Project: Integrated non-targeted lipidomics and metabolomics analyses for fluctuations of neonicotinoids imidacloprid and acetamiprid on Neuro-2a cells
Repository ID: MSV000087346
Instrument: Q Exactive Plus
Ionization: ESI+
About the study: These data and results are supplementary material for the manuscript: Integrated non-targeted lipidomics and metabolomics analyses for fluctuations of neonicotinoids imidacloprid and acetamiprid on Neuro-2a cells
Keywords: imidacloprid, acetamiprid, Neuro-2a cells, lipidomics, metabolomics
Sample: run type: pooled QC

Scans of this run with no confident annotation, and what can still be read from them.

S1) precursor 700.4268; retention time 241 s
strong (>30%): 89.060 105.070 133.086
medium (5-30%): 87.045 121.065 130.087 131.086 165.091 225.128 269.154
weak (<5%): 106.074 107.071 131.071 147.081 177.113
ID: C36H62NO12+; most likely C36H58O12 as [M+NH4]+. No structure assigned. (p = 0.81).
Fragment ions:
  269.154: C18H21O2+
  225.128: C16H17O+
  177.113: C8H17O4+
  165.091: C10H13O2+
  147.081: C10H11O+
  133.086: C6H13O3+
  131.086: C10H11+
  121.065: C8H9O+
  107.071: C4H11O3+
  105.070: C8H9+
  89.060: C4H9O2+
  87.045: C4H7O2+
Chance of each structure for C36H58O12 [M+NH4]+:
  CC(c1ccccc1)c1ccc(OCCOCCOCCOCCOCCOCCOCCOCCOCCOCCOCCO)cc1 (in silico) (0.09)
  OCCOCCOCCOCCOCCOCCOCCOCCOCCOCCOCCOc1ccc(CCc2ccccc2)cc1 (in silico) (0.04)
  not listed (0.87)

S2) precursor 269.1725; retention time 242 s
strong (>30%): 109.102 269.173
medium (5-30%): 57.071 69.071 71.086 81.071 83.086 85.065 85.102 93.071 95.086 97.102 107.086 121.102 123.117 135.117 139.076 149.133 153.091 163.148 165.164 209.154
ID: By mass alone: 97.102 C7H13+, 85.102 C6H13+, 85.065 C5H9O+, 83.086 C6H11+, 71.086 C5H11+, 69.071 C5H9+.

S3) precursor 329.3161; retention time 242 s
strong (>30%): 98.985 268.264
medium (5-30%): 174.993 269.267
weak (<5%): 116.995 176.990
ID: C19H41N2O2+; most likely C19H40N2O2 as [M+H]+. No structure assigned.

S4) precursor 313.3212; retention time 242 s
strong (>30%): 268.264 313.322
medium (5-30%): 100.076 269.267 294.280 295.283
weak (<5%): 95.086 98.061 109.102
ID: Likely N-[3-(dimethylamino)propyl]tetradecanamide, CCCCCCCCCCCCCC(=O)NCCCN(C)C or a close isomer (C19H40N2O, [M+H]+). (p = 0.77).
Fragment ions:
  313.322: C19H41N2O+ precursor
  268.264: C17H34NO+ (C2H7N lost)
  100.076: C5H10NO+
Chance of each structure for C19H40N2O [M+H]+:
  N-[3-(dimethylamino)propyl]tetradecanamide, CCCCCCCCCCCCCC(=O)NCCCN(C)C (0.77)
  not listed (0.23)

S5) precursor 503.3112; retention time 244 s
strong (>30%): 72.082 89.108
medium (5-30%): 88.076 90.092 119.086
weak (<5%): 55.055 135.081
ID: Candidate ion formulas, none certain: C28H43N2O6+ (score 0.32, explains 84%). By mass alone: 119.086 C9H11+, 90.092 C4H12NO+, 89.108 C4H13N2+, 88.076 C4H10NO+, 72.082 C4H10N+.

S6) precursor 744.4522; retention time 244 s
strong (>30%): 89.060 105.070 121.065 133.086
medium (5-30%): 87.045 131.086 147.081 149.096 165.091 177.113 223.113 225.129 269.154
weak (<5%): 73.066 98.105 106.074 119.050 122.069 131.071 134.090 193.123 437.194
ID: C38H66NO13+; most likely C38H62O13 as [M+NH4]+. No structure assigned. (p = 0.88).
Fragment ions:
  269.154: C18H21O2+
  225.129: C16H17O+
  223.113: C16H15O+
  177.113: C8H17O4+
  165.091: C10H13O2+
  149.096: C10H13O+
  147.081: C10H11O+
  133.086: C6H13O3+
  131.086: C10H11+
  131.071: C6H11O3+
  121.065: C8H9O+
  105.070: C8H9+
  89.060: C4H9O2+
  87.045: C4H7O2+

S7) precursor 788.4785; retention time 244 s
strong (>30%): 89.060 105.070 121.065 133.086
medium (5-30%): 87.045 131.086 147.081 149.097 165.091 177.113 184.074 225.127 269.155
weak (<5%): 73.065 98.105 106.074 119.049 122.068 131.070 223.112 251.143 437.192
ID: C40H70NO14+; most likely C40H66O14 as [M+NH4]+. No structure assigned. (p = 0.80).
Fragment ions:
  269.155: C18H21O2+
  225.127: C16H17O+
  223.112: C16H15O+
  184.074: C9H12O4+•
  177.113: C8H17O4+
  165.091: C10H13O2+
  149.097: C10H13O+
  147.081: C10H11O+
  133.086: C6H13O3+
  131.086: C10H11+
  131.070: C6H11O3+
  121.065: C8H9O+
  105.070: C8H9+
  89.060: C4H9O2+
  87.045: C4H7O2+

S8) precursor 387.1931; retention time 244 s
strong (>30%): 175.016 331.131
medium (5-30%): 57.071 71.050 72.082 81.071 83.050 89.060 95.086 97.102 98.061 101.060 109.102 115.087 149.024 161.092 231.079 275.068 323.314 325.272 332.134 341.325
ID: Tentative composition C21H27N2O5+. (p = 0.75).
Fragment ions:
  331.131: C17H19N2O5+ (C4H8 lost)
  275.068: C13H11N2O5+
  161.092: C6H13N2O3+
  149.024: C8H5O3+
  115.087: C5H11N2O+
  109.102: C8H13+
  101.060: C5H9O2+
  98.061: C5H8NO+
  97.102: C7H13+
  95.086: C7H11+
  83.050: C5H7O+
  81.071: C6H9+
  72.082: C4H10N+
  71.050: C4H7O+
  57.071: C4H9+

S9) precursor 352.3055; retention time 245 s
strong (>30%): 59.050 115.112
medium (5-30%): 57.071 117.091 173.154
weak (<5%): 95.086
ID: C18H42NO5+; most likely C18H38O5 as [M+NH4]+. No structure assigned. Likely class: Organooxygen compounds. (p = 0.78).
Fragment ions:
  173.154: C10H21O2+
  117.091: C6H13O2+
  115.112: C7H15O+
  59.050: C3H7O+
  57.071: C4H9+

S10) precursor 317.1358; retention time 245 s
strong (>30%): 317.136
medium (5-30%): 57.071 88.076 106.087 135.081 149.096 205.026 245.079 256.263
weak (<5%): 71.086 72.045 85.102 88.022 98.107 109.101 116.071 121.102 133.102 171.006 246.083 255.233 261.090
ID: Tentative composition C16H22NaO5+.

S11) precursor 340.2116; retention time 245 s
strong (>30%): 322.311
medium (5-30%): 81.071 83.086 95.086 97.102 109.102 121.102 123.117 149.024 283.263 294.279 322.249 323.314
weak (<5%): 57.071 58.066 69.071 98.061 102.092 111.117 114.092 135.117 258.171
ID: By mass alone: 123.117 C9H15+, 121.102 C9H13+, 109.102 C8H13+, 97.102 C7H13+, 95.086 C7H11+, 83.086 C6H11+, 81.071 C6H9+.

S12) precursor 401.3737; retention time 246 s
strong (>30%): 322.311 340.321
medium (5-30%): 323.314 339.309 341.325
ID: Tentatively CCCCCCC(O)CCCCCCCCCCC(=O)NCCC[N+](C)(C)[O-] or a related isomer (C23H48N2O3, [M+H]+). Likely class: Fatty Acyls. (p = 0.68).
Fragment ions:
  340.321: C21H42NO2+ (C2H7NO lost)
  322.311: C21H40NO+ (C2H9NO2 lost)
Chance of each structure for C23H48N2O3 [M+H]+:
  CCCCCCC(O)CCCCCCCCCCC(=O)NCCC[N+](C)(C)[O-] (0.68)
  not listed (0.32)

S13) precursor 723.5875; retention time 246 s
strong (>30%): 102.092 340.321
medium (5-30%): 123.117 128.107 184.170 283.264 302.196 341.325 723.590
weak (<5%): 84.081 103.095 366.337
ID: Tentative composition C42H79N2O7+. (p = 0.76).
Fragment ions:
  723.590: C42H79N2O7+ precursor
  366.337: C23H44NO2+
  340.321: C21H42NO2+
  302.196: C15H28NO5+
  283.264: C18H35O2+
  184.170: C11H22NO+
  128.107: C7H14NO+
  123.117: C9H15+
  102.092: C5H12NO+
  84.081: C5H10N+

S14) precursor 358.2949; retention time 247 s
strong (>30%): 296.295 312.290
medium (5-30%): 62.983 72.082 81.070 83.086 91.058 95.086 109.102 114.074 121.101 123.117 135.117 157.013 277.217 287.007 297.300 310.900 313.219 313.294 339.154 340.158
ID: Tentative composition C20H40NO4+. (p = 0.70).
Fragment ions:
  312.290: C19H38NO2+ (CH2O2 lost)
  296.295: C19H38NO+ (CH2O3 lost)
  277.217: C18H29O2+ (C2H11NO2 lost)
  135.117: C10H15+
  123.117: C9H15+
  121.101: C9H13+
  109.102: C8H13+
  95.086: C7H11+
  83.086: C6H11+
  81.070: C6H9+
  72.082: C4H10N+

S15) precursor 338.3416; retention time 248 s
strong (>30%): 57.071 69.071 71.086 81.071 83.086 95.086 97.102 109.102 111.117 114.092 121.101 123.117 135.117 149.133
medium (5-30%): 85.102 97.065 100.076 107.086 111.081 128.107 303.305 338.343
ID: C22H44NO+; most likely C22H43NO as [M+H]+. No structure assigned. Likely class: Fatty Acyls. (p = 0.95).
Fragment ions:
  338.343: C22H44NO+ precursor
  303.305: C22H39+ (H2O + NH3 lost)
  149.133: C11H17+
  135.117: C10H15+
  128.107: C7H14NO+
  123.117: C9H15+
  121.101: C9H13+
  114.092: C6H12NO+
  111.117: C8H15+
  111.081: C7H11O+
  109.102: C8H13+
  107.086: C8H11+
  100.076: C5H10NO+
  97.102: C7H13+
  97.065: C6H9O+
  95.086: C7H11+
  85.102: C6H13+
  83.086: C6H11+
  81.071: C6H9+
  71.086: C5H11+
  69.071: C5H9+
  57.071: C4H9+

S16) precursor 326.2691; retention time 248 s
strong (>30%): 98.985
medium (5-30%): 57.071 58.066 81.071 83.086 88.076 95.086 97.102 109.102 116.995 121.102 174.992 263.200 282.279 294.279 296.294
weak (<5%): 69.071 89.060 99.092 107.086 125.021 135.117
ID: C19H36NO3+; most likely C19H32O3 as [M+NH4]+. No structure assigned.

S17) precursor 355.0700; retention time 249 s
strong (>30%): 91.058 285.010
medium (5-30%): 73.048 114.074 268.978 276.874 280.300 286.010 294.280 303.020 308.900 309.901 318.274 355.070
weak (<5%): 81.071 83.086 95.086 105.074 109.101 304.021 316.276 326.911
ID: Reads as siloxane background ion. This scan alone may not settle the call. (p = 0.93)

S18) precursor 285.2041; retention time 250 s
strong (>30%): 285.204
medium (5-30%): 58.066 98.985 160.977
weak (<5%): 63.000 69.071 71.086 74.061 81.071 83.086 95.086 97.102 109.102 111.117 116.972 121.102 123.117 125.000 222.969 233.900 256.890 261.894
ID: By mass alone: 83.086 C6H11+, 81.071 C6H9+, 69.071 C5H9+.

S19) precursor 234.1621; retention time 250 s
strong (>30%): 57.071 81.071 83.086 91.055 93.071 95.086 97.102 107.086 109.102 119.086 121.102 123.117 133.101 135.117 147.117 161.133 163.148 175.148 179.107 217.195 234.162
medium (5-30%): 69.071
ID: By mass alone: 163.148 C12H19+, 161.133 C12H17+, 147.117 C11H15+, 135.117 C10H15+, 133.101 C10H13+, 123.117 C9H15+, 121.102 C9H13+, 119.086 C9H11+, 109.102 C8H13+, 107.086 C8H11+, 97.102 C7H13+, 95.086 C7H11+, 93.071 C7H9+, 91.055 C7H7+, 83.086 C6H11+, 81.071 C6H9+, 69.071 C5H9+. Possible markers: 91.055 (benzyl or tropylium).

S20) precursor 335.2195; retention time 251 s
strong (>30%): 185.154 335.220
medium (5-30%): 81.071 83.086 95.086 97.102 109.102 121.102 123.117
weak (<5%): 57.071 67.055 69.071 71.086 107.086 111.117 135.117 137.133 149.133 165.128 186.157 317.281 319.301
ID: C18H32NaO4+; most likely C18H32O4 as [M+Na]+. No structure assigned. This scan alone may not settle the call. (p = 0.78).
Fragment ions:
  335.220: C18H32NaO4+ precursor
  185.154: C11H21O2+
  165.128: C11H17O+
  149.133: C11H17+
  137.133: C10H17+
  135.117: C10H15+
  123.117: C9H15+
  121.102: C9H13+
  111.117: C8H15+
  109.102: C8H13+
  107.086: C8H11+
  97.102: C7H13+
  95.086: C7H11+
  83.086: C6H11+
  81.071: C6H9+
  71.086: C5H11+
  69.071: C5H9+
  67.055: C5H7+
  57.071: C4H9+

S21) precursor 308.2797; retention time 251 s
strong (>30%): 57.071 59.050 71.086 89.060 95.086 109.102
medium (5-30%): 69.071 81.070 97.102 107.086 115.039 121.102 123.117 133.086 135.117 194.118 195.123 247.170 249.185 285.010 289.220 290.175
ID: Tentative composition C16H38NO4+. This spectrum alone may not be enough to confirm it. (p = 0.65).
Fragment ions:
  135.117: C10H15+
  123.117: C9H15+
  121.102: C9H13+
  109.102: C8H13+
  107.086: C8H11+
  97.102: C7H13+
  95.086: C7H11+
  81.070: C6H9+
  71.086: C5H11+
  69.071: C5H9+
  59.050: C3H7O+
  57.071: C4H9+
Chance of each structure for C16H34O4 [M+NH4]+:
  2-[2-(2-decoxyethoxy)ethoxy]ethanol, CCCCCCCCCCOCCOCCOCCO (0.17)
  not listed (0.83)

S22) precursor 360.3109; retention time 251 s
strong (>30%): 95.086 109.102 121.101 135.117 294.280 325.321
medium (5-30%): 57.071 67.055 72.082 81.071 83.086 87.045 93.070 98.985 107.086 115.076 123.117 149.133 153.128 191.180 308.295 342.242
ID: Tentative composition C20H42NO4+. (p = 0.70).
Fragment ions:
  294.280: C19H36NO+ (CH6O3 lost)
  191.180: C14H23+
  153.128: C10H17O+
  149.133: C11H17+
  135.117: C10H15+
  123.117: C9H15+
  121.101: C9H13+
  115.076: C6H11O2+
  109.102: C8H13+
  107.086: C8H11+
  95.086: C7H11+
  93.070: C7H9+
  87.045: C4H7O2+
  83.086: C6H11+
  81.071: C6H9+
  67.055: C5H7+
  57.071: C4H9+
